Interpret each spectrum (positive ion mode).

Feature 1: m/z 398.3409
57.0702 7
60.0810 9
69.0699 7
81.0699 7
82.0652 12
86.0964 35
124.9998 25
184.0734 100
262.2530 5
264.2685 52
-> Small ions: 86.0964 C5H12N+, 82.0652 C5H8N+, 81.0699 C6H9+, 69.0699 C5H9+, 60.0810 C3H10N+, 57.0702 C4H9+. Formula: undetermined. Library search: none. RT 330 s.

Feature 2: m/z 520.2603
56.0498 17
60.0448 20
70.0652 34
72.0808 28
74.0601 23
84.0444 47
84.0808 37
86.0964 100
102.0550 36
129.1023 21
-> Ion C21H38N5O10+, likely [M+H]+ of C21H37N5O10; structure open. A better scan would help confirm this. RT 107 s.
Peak assignments: 56.0498 = C3H6N+ | 60.0448 = C2H6NO+ | 70.0652 = C4H8N+ | 72.0808 = C4H10N+ | 74.0601 = C3H8NO+ | 84.0444 = C4H6NO+ | 84.0808 = C5H10N+ | 86.0964 = C5H12N+ | 102.0550 = C4H8NO2+ | 129.1023 = C6H13N2O+
Possible structures for C21H37N5O10 [M+H]+ (probability): 0.11 CC(C)CC(NC(=O)C(CCC(=O)O)NC(=O)C(NC(=O)CN)C(C)O)C(=O)NC(C(=O)O)C(C)O (in silico) | 0.89 other

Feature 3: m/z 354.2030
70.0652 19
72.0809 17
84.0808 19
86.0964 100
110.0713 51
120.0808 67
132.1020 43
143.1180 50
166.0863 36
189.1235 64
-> Ion formula probably C17H28N3O5+. RT 39 s.
Peak assignments: 70.0652 = C4H8N+ | 72.0809 = C4H10N+ | 84.0808 = C5H10N+ | 86.0964 = C5H12N+ | 110.0713 = C5H8N3+ | 120.0808 = C8H10N+ | 132.1020 = C6H14NO2+ | 143.1180 = C7H15N2O+ | 166.0863 = C9H12NO2+ | 189.1235 = C8H17N2O3+

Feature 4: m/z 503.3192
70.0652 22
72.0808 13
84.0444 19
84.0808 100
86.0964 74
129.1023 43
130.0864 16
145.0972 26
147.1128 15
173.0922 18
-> Small ions: 173.0922 C7H13N2O3+, 147.1128 C6H15N2O2+, 145.0972 C6H13N2O2+, 130.0864 C6H12NO2+, 129.1023 C6H13N2O+, 86.0964 C5H12N+, 84.0808 C5H10N+, 84.0444 C4H6NO+, 72.0808 C4H10N+, 70.0652 C4H8N+. Candidate ion formulas, none certain: C22H43N6O7+, score 0.14. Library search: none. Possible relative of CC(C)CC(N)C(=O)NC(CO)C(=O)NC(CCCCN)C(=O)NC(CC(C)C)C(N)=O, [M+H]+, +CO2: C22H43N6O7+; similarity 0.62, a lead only. RT 34 s.

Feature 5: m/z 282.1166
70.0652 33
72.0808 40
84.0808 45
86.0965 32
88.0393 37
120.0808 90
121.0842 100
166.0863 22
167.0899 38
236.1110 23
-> Composition C13H17N2O5+; not identified further. What was isolated is the M+1 isotope of that ion. RT 75 s.

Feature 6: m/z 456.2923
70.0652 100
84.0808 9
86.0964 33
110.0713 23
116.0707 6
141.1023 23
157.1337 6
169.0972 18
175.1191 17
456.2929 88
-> Composition C20H38N7O5+; not identified further. A better scan would help confirm this. RT 41 s.
Peak assignments: 70.0652 = C4H8N+ | 84.0808 = C5H10N+ | 86.0964 = C5H12N+ | 110.0713 = C5H8N3+ | 116.0707 = C5H10NO2+ | 141.1023 = C7H13N2O+ | 157.1337 = C8H17N2O+ | 169.0972 = C8H13N2O2+ | 175.1191 = C6H15N4O2+ | 456.2929 = C20H38N7O5+ (precursor)

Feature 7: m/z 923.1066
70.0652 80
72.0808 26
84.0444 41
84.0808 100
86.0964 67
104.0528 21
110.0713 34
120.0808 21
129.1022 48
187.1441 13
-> Small ions: 129.1022 C6H13N2O+, 120.0808 C8H10N+, 110.0713 C5H8N3+, 86.0964 C5H12N+, 84.0808 C5H10N+, 84.0444 C4H6NO+, 72.0808 C4H10N+, 70.0652 C4H8N+. Formula: undetermined. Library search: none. RT 358 s.

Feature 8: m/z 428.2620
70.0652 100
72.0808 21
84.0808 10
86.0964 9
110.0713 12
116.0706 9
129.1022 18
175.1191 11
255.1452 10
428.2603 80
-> Ion C18H34N7O5+, likely [M+H]+ of C18H33N7O5; structure open. RT 32 s.
Peak assignments: 70.0652 = C4H8N+ | 72.0808 = C4H10N+ | 84.0808 = C5H10N+ | 86.0964 = C5H12N+ | 110.0713 = C5H8N3+ | 116.0706 = C5H10NO2+ | 129.1022 = C6H13N2O+ | 175.1191 = C6H15N4O2+ | 255.1452 = C11H19N4O3+ | 428.2603 = C18H34N7O5+ (precursor)
Possible structures for C18H33N7O5 [M+H]+ (probability): 0.10 CC(C)C(N)C(=O)NCC(=O)NC(CCCNC(=N)N)C(=O)N1CCCC1C(=O)O (in silico) | 0.90 other

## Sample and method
Organism: Mus musculus
MS platform: Q Exactive
Material: small intestine tissue
Time: 89 days post infection
Distance from anus: 50 cm
Treatment: uninfected control
Method: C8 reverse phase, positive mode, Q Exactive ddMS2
Setting: duodenum
Health: healthy
Project: Mice GIMap Small-Intestine Positive
